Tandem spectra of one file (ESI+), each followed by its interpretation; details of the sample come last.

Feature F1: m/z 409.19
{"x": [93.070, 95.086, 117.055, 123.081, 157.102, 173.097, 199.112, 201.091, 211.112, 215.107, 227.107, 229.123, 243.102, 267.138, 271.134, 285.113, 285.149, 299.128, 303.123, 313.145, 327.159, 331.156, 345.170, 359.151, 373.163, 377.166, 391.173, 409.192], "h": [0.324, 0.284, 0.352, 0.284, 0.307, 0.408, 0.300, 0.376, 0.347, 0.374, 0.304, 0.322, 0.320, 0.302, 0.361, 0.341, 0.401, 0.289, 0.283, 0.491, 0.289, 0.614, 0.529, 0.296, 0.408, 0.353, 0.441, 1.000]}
Reads as calcium adduct ion (CaC17H36NO5Cl+). Estimated probability 0.63. Eluted at 378 s.

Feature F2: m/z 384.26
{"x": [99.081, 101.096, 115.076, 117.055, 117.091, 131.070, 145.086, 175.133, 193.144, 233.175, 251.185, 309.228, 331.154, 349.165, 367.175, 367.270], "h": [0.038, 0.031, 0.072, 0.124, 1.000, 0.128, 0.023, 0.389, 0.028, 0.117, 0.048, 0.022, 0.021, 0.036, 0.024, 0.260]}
Fragments with one fitting formula: 131.070 C6H11O3+, 117.091 C6H13O2+, 117.055 C5H9O3+, 115.076 C6H11O2+. No formula scored well. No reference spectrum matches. Eluted at 376 s.

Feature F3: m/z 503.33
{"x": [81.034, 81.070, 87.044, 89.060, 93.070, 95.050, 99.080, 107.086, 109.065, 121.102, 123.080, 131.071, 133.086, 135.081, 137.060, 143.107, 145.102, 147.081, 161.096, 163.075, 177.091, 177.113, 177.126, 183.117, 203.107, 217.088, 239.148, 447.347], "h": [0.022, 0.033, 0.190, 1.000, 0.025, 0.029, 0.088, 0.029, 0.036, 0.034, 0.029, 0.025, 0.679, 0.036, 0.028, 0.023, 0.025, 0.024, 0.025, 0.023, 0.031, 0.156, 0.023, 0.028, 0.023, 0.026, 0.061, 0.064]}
Fragments with one fitting formula: 133.086 C6H13O3+, 99.080 C6H11O+, 89.060 C4H9O2+, 87.044 C4H7O2+. Commonly read as 133.086 (polyethylene glycol unit), 89.060 (polyethylene glycol unit), though other structures fit. No formula scored well. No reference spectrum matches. Eluted at 376 s.

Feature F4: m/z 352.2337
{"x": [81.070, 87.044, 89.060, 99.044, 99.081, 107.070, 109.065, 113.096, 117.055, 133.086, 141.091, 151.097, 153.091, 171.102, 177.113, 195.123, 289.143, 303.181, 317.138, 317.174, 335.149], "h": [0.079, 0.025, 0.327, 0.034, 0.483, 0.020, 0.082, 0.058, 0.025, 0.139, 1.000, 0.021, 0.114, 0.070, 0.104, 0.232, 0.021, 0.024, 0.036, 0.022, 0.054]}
Fragments with one fitting formula: 141.091 C8H13O2+, 133.086 C6H13O3+, 109.065 C7H9O+, 99.081 C6H11O+, 89.060 C4H9O2+. Commonly read as 89.060 (polyethylene glycol unit), though other structures fit. No formula scored well. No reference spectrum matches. Eluted at 378 s.

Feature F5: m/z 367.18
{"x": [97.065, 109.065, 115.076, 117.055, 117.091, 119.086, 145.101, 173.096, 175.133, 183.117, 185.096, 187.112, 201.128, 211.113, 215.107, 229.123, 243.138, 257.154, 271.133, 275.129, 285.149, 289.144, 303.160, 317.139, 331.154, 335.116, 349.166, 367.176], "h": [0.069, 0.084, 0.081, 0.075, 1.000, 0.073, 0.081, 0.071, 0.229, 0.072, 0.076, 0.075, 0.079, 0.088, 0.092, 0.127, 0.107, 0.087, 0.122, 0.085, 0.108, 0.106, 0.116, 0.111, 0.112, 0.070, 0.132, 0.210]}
Fragments with one fitting formula: 145.101 C11H13+, 117.091 C6H13O2+, 117.055 C5H9O3+, 115.076 C6H11O2+, 109.065 C7H9O+. No formula scored well. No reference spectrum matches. Eluted at 377 s.

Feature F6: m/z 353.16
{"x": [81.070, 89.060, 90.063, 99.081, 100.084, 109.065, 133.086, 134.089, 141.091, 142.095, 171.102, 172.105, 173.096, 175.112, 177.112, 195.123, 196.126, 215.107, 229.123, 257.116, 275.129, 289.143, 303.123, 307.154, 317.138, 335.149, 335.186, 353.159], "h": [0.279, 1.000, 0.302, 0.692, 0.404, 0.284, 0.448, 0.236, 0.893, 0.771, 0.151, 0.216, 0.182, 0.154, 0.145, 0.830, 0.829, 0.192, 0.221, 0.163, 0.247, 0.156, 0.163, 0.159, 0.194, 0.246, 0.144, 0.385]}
Fragments with one fitting formula: 141.091 C8H13O2+, 133.086 C6H13O3+, 109.065 C7H9O+, 99.081 C6H11O+, 89.060 C4H9O2+. Commonly read as 133.086 (polyethylene glycol unit), 89.060 (polyethylene glycol unit), though other structures fit. No formula scored well. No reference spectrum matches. Eluted at 377 s.

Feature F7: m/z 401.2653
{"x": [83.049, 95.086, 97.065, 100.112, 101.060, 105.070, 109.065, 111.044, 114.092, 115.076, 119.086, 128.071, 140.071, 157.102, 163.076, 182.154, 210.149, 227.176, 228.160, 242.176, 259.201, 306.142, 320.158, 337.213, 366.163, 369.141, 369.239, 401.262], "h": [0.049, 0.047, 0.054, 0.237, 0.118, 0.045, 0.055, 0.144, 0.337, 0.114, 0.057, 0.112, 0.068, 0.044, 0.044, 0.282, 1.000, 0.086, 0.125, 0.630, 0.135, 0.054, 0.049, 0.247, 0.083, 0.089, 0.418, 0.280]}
Fragments with one fitting formula: 115.076 C6H11O2+, 114.092 C6H12NO+, 111.044 C6H7O2+, 101.060 C5H9O2+, 100.112 C6H14N+. No formula scored well. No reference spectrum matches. Eluted at 379 s.

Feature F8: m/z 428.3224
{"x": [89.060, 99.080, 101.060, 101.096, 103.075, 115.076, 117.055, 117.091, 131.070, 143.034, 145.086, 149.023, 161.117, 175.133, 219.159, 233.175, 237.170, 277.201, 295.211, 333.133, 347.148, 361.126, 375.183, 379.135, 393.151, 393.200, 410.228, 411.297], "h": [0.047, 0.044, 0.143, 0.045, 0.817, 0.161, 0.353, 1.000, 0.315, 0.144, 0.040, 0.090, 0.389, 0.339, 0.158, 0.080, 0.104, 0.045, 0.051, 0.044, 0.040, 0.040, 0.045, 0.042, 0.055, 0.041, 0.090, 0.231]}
Fragments with one fitting formula: 161.117 C8H17O3+, 131.070 C6H11O3+, 117.091 C6H13O2+, 117.055 C5H9O3+, 103.075 C5H11O2+. No formula scored well. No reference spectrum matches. Eluted at 378 s.

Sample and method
Source given for the study: environmental samples
Mass spectrometer: Q Exactive
Study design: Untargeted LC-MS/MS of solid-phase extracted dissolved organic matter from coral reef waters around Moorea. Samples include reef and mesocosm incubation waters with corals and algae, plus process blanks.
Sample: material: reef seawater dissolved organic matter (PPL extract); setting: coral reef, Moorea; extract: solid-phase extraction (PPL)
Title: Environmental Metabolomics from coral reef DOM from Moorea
